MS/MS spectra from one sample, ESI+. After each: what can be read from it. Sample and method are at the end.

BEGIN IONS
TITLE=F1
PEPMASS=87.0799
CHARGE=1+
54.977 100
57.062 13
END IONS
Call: Best ion formula, uncertain: C5H11O+. This scan alone may not settle the call. Some main peaks are unassigned, so the spectrum may be mixed. Retention time: 13.1 min.

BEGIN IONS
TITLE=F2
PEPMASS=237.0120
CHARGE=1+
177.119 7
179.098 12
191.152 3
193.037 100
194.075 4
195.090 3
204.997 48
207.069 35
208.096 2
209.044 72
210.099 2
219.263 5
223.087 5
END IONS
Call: Likely inorganic or metal-containing ion. This scan alone may not settle the call. Retention time: 13.1 min.

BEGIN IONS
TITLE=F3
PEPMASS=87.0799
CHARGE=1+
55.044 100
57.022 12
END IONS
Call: Ion formula C5H11O+; adduct and structure open. This scan alone may not settle the call. Some main peaks are unassigned, so the spectrum may be mixed. Retention time: 13.1 min.

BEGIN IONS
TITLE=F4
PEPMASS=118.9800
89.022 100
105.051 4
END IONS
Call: Likely inorganic or metal-containing ion. This scan alone may not settle the call. Retention time: 13.1 min.

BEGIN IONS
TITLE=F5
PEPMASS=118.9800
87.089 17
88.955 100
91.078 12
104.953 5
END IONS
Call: Likely inorganic or metal-containing ion. This scan alone may not settle the call. Retention time: 13.2 min.

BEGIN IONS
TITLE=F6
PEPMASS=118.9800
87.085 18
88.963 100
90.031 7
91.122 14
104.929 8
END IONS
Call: Likely inorganic or metal-containing ion. This scan alone may not settle the call. Retention time: 13.2 min.

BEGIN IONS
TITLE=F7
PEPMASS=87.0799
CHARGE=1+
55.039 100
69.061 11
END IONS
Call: Best ion formula, uncertain: C5H11O+. This scan alone may not settle the call. Some main peaks are unassigned, so the spectrum may be mixed. Retention time: 13.2 min.

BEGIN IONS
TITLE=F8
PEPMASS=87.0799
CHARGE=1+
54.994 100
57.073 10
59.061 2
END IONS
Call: Ion formula C5H11O+; adduct and structure open. This scan alone may not settle the call. Some main peaks are unassigned, so the spectrum may be mixed. Retention time: 13.2 min.

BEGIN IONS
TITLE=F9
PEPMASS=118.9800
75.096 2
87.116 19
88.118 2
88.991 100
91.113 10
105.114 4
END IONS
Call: Likely inorganic or metal-containing ion. This scan alone may not settle the call. Retention time: 13.2 min.

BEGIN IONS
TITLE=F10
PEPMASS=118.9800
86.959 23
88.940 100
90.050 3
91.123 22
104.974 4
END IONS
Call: Likely inorganic or metal-containing ion. This scan alone may not settle the call. Retention time: 13.3 min.

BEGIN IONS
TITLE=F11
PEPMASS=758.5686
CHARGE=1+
478.389 38 C29H52NO4+
479.388 10 C26H56O5P+
496.372 100 C25H55NO6P+
497.350 31
498.350 5
502.380 69
503.345 26
504.363 6
520.350 19
521.310 6
522.336 2
574.530 7
575.570 24
576.550 10
577.547 3
697.565 2
698.564 9
699.626 7
700.550 2
END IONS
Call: Ion formula C42H81NO8P+; adduct and structure open. This scan alone may not settle the call. Retention time: 13.3 min.

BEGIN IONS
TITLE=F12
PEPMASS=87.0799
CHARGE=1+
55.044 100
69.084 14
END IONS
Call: Ion formula C5H11O+; adduct and structure open. This scan alone may not settle the call. Some main peaks are unassigned, so the spectrum may be mixed. Retention time: 13.3 min.

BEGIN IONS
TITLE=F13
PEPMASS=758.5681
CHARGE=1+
443.419 2
478.383 38
479.384 11
496.374 100 C25H55NO6P+
497.341 32 C28H50O5P+
498.320 5 C23H49NO8P+
502.349 67 C23H53NO8P+
503.341 23
504.339 5
520.323 20
521.344 7
573.525 2
574.551 7
575.514 27
576.515 10
577.561 2
697.577 2
698.557 10
699.559 7
700.564 3
END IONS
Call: Tentatively the lipid PC 34:2 (C42H80NO8P, [M+H]+). This scan alone may not settle the call. Retention time: 13.3 min.

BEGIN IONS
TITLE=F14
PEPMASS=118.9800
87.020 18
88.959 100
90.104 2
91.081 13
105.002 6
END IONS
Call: Likely inorganic or metal-containing ion. This scan alone may not settle the call. Retention time: 13.4 min.

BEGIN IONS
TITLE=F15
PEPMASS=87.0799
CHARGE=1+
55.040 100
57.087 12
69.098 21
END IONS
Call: Best ion formula, uncertain: C5H11O+. Some main peaks are unassigned, so the spectrum may be mixed. Retention time: 13.4 min.

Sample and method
Source: Homo sapiens
MS platform: LTQ Orbitrap Velos (Thermo Scientific)
Preparation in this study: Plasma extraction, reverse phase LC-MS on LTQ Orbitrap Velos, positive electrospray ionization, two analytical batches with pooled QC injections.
Run details: material: maternal plasma
Data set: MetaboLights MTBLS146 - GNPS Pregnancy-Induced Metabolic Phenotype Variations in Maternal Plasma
Tags: Homo sapiens
